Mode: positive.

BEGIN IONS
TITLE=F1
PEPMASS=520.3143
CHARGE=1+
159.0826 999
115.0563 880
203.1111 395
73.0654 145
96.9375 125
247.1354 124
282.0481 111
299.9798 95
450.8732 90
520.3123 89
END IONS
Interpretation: By mass alone: 73.0654 C4H9O+.

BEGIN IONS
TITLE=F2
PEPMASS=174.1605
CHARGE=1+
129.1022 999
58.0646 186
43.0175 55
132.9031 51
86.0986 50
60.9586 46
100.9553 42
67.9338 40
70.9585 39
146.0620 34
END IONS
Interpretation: Ion formula probably C8H20N3O+. The call may need more than this one scan. (p = 0.84).
Possible structures for C8H19N3O [M+H]+ (probability): 1-[3-(dimethylamino)propyl]-3-ethylurea, CCNC(=O)NCCCN(C)C (0.14); none of these (0.86)
Annotated peaks: 129.1022 C6H13N2O+ (C2H7N lost); 58.0646 C3H8N+; 43.0175 C2H3O+

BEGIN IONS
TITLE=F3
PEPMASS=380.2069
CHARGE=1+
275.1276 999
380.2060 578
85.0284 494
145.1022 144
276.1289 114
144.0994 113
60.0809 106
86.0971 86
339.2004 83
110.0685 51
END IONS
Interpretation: By mass alone: 86.0971 C5H12N+, 85.0284 C4H5O2+, 60.0809 C3H10N+. Often a marker: 85.0284 (the acylcarnitine marker); isomers are possible.

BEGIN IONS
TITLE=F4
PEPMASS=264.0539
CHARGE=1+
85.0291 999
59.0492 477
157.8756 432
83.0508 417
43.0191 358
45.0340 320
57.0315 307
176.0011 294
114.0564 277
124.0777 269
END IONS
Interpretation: By mass alone: 85.0291 C4H5O2+, 59.0492 C3H7O+, 45.0340 C2H5O+.

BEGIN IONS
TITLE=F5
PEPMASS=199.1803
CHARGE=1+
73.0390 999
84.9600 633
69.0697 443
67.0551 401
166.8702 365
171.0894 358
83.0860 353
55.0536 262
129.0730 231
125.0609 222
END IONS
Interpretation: Ion formula probably C11H23N2O+. The call may need more than this one scan. Much of the strong signal is not assigned to this ion.

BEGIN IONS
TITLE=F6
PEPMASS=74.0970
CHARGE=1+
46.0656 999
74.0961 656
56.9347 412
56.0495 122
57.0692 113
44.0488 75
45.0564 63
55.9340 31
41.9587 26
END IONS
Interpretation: Ion formula probably C4H12N+. (p = 0.50).
Annotated peaks: 74.0961 C4H12N+ (precursor); 57.0692 C4H9+ (NH3 lost); 46.0656 C2H8N+ (C2H4 lost); 44.0488 C2H6N+ (C2H6 lost)

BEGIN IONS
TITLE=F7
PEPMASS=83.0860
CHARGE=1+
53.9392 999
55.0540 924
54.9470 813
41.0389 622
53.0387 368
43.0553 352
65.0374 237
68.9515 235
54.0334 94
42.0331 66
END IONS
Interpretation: Composition C6H11+; not identified further. Another ion of the same compound would help confirm this.

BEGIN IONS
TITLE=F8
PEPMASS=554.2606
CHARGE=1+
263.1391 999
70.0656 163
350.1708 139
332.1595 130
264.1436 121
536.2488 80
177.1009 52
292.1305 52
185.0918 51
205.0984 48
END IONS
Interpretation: [M+H]+ of C28H35N5O7; probably NCC(=O)NC(Cc1ccccc1)C(=O)NC(CO)C(=O)N1CCCC1C(=O)NC(Cc1ccccc1)C(=O)O or a near isomer. Class: Polypeptides. (p = 0.74).
Possible structures for C28H35N5O7 [M+H]+ (probability): NCC(=O)NC(Cc1ccccc1)C(=O)NC(CO)C(=O)N1CCCC1C(=O)NC(Cc1ccccc1)C(=O)O (0.74); none of these (0.26)
Annotated peaks: 536.2488 C28H34N5O6+ (H2O lost); 350.1708 C17H24N3O5+; 332.1595 C17H22N3O4+; 263.1391 C14H19N2O3+; 185.0918 C8H13N2O3+; 70.0656 C4H8N+

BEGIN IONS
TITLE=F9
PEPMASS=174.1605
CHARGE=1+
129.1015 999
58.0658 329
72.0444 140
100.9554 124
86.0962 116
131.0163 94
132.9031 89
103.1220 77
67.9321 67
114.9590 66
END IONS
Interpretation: Ion formula probably C8H20N3O+. The call may need more than this one scan. (p = 0.84).
Possible structures for C8H19N3O [M+H]+ (probability): 1-[3-(dimethylamino)propyl]-3-ethylurea, CCNC(=O)NCCCN(C)C (0.14); none of these (0.86)
Annotated peaks: 129.1015 C6H13N2O+ (C2H7N lost); 103.1220 C5H15N2+ (C3H5NO lost); 86.0962 C5H12N+ (C3H8N2O lost); 72.0444 C3H6NO+; 58.0658 C3H8N+

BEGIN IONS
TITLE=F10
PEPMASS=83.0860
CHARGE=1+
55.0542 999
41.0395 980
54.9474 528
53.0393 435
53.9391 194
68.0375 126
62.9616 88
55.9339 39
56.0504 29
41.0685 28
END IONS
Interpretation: Ion formula probably C6H11+. The call may need more than this one scan. (p = 0.82).
Annotated peaks: 55.0542 C4H7+ (C2H4 lost); 53.0393 C4H5+ (C2H6 lost); 41.0395 C3H5+ (C3H6 lost)

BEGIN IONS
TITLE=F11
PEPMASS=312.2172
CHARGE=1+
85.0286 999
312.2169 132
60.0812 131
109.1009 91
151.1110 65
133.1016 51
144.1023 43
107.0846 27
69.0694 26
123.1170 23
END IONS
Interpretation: Tentatively the lipid CAR 10:2 (C17H29NO4, [M+H]+). (p = 0.50).
Annotated peaks: 312.2169 C17H30NO4+ (precursor); 151.1110 C10H15O+; 144.1023 C7H14NO2+; 133.1016 C10H13+; 109.1009 C8H13+; 85.0286 C4H5O2+; 60.0812 C3H10N+

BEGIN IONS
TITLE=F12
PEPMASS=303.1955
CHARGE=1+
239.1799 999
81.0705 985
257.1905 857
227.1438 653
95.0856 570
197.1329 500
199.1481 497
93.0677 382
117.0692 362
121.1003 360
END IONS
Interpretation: By mass alone: 121.1003 C9H13+, 117.0692 C9H9+, 95.0856 C7H11+, 81.0705 C6H9+.

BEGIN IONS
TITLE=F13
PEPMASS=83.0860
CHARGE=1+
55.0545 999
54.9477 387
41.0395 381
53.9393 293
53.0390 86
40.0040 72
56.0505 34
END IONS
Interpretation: Ion formula probably C6H11+. The call may need more than this one scan. (p = 0.79).
Annotated peaks: 55.0545 C4H7+ (C2H4 lost); 53.0390 C4H5+ (C2H6 lost); 41.0395 C3H5+ (C3H6 lost)

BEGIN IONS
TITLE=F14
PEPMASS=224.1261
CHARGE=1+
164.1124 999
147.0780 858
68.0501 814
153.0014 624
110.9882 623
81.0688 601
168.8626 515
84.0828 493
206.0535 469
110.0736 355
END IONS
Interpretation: By mass alone: 68.0501 C4H6N+.

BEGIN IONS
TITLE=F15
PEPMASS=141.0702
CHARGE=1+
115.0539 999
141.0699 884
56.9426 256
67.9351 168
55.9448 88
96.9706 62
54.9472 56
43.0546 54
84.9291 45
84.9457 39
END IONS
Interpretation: Ion formula probably C11H9+. (p = 0.88).
Possible structures for C11H10O [M+H-H2O]+ (probability): 1-naphthalenemethanol, OCc1cccc2ccccc12 (0.36); 2-naphthalenemethanol, OCc1ccc2ccccc2c1 (0.09); none of these (0.55)
Annotated peaks: 141.0699 C11H9+ (precursor); 115.0539 C9H7+ (C2H2 lost)

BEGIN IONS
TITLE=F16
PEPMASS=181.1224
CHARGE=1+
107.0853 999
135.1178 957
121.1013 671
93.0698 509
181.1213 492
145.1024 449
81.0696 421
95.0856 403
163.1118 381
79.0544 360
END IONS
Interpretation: [M+H]+ of C11H16O2, probably Dihydroactinidiolide, CC1(C)CCCC2(C)OC(=O)C=C12. Class: Benzofurans. (p = 0.79).
Possible structures for C11H16O2 [M+H]+ (probability): Dihydroactinidiolide, CC1(C)CCCC2(C)OC(=O)C=C12 (0.79); none of these (0.21)
Annotated peaks: 181.1213 C11H17O2+ (precursor); 163.1118 C11H15O+ (H2O lost); 121.1013 C9H13+ (C2H4O2 lost); 107.0853 C8H11+ (C3H6O2 lost); 95.0856 C7H11+ (C4H6O2 lost); 93.0698 C7H9+ (C4H8O2 lost); 81.0696 C6H9+; 79.0544 C6H7+

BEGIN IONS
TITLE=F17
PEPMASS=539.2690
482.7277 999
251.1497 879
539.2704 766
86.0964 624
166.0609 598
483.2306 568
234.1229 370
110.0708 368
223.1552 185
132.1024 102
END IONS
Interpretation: By mass alone: 132.1024 C6H14NO2+, 110.0708 C5H8N3+, 86.0964 C5H12N+. Often a marker: 110.0708 (histidine immonium), 86.0964 (leucine or isoleucine immonium); isomers are possible.

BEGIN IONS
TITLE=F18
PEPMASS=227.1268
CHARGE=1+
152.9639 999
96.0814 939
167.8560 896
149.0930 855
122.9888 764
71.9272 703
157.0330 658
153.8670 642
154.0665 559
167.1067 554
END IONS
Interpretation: By mass alone: 96.0814 C6H10N+.

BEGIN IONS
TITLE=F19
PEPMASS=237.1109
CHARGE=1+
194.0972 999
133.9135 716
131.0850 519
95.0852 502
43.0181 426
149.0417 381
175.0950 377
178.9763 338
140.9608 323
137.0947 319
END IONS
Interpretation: By mass alone: 131.0850 C10H11+, 95.0852 C7H11+, 43.0181 C2H3O+.

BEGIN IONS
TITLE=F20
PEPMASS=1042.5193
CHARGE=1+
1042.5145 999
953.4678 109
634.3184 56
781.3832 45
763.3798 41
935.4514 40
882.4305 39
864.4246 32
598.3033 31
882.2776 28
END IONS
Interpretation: No confident match or formula.

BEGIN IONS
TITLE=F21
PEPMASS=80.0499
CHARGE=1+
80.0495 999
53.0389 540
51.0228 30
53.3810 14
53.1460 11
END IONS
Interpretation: Composition C5H6N+; not identified further. (p = 0.99).
Annotated peaks: 80.0495 C5H6N+ (precursor); 53.0389 C4H5+ (HCN lost); 51.0228 C4H3+ (CH3N lost)

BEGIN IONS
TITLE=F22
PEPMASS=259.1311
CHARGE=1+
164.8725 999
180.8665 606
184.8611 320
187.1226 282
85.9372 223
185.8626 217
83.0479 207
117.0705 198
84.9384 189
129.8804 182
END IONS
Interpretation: By mass alone: 117.0705 C9H9+.

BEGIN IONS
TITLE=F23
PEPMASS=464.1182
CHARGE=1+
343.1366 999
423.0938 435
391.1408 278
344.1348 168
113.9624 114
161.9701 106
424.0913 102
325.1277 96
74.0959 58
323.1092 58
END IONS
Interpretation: By mass alone: 74.0959 C4H12N+.

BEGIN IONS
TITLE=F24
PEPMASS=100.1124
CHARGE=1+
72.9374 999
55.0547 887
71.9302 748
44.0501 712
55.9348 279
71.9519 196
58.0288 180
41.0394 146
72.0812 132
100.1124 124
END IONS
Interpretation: C6H14N+; most likely C6H13N as [M+H]+. No structure assigned. Much of the strong signal is not assigned to this ion.

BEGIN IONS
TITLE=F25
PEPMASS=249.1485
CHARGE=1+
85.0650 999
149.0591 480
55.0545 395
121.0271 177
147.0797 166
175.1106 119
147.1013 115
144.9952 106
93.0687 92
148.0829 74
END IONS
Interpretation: Ion formula probably C15H21O3+. (p = 0.83).
Annotated peaks: 149.0591 C9H9O2+; 147.1013 C7H15O3+; 147.0797 C10H11O+; 85.0650 C5H9O+; 55.0545 C4H7+

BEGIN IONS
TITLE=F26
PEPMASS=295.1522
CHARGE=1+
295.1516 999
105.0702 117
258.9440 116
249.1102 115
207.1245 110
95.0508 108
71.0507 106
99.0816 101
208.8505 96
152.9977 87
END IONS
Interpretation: Neutral losses: C2H6O to 249.1102. By mass alone: 105.0702 C8H9+.

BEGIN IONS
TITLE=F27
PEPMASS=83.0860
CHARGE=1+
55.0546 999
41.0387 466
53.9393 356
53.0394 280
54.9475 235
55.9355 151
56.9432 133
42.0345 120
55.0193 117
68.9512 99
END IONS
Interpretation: Ion formula probably C6H11+. The call may need more than this one scan. (p = 0.79).
Annotated peaks: 55.0546 C4H7+ (C2H4 lost); 53.0394 C4H5+ (C2H6 lost); 41.0387 C3H5+ (C3H6 lost)

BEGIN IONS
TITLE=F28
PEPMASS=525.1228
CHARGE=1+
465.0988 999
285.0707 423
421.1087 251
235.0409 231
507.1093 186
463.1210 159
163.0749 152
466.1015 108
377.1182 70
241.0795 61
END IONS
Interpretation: Neutral losses: H2O to 507.1093, C2H4O2 to 465.0988. Candidate ion formulas, none certain: C18H25N2O16+, score 0.27.

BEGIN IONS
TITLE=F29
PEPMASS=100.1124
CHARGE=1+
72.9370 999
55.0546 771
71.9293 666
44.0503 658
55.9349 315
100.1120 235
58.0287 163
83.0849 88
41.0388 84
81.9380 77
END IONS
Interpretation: C6H14N+; most likely C6H13N as [M+H]+. No structure assigned. Much of the strong signal is not assigned to this ion.

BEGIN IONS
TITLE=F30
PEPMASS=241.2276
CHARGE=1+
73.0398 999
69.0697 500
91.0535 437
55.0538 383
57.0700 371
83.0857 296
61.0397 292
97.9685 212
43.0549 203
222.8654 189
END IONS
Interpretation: By mass alone: 83.0857 C6H11+, 73.0398 C2H5N2O+, 69.0697 C5H9+, 57.0700 C4H9+, 55.0538 C4H7+, 43.0549 C3H7+. Candidate ion formulas, none certain: C14H29N2O+, score 0.41.

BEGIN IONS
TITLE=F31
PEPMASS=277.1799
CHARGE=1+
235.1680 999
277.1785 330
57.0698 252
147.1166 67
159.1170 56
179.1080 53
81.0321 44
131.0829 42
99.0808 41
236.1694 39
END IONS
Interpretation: Ion formula probably C17H25O3+. (p = 0.72).
Annotated peaks: 277.1785 C17H25O3+ (precursor); 235.1680 C15H23O2+ (C2H2O lost); 159.1170 C12H15+; 147.1166 C11H15+; 99.0808 C6H11O+; 57.0698 C4H9+

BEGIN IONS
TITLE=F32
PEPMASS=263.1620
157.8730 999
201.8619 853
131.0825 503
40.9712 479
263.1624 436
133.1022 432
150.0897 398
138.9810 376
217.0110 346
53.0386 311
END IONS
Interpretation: By mass alone: 53.0386 C4H5+.

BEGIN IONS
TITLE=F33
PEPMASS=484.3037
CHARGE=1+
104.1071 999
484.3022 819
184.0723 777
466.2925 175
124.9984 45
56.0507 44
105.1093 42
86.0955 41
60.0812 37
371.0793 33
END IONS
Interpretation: Tentatively the lipid LPC 14:0;O (C22H46NO8P, [M+H]+). (p = 0.91).
Annotated peaks: 484.3022 C22H47NO8P+ (precursor); 466.2925 C22H45NO7P+ (H2O lost); 184.0723 C5H15NO4P+; 104.1071 C5H14NO+; 86.0955 C5H12N+

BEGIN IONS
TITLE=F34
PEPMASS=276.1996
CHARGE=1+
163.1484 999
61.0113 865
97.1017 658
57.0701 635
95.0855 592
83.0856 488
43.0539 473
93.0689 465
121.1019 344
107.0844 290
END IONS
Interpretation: By mass alone: 97.1017 C7H13+, 83.0856 C6H11+, 57.0701 C4H9+, 43.0539 C3H7+. Candidate ion formulas, none certain: C14H30NO2S+, score 0.49.

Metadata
Organism or sample type: Homo sapiens
Acquired on: 6545 Q-TOF LC/MS
Dose: 30 uL injection
Data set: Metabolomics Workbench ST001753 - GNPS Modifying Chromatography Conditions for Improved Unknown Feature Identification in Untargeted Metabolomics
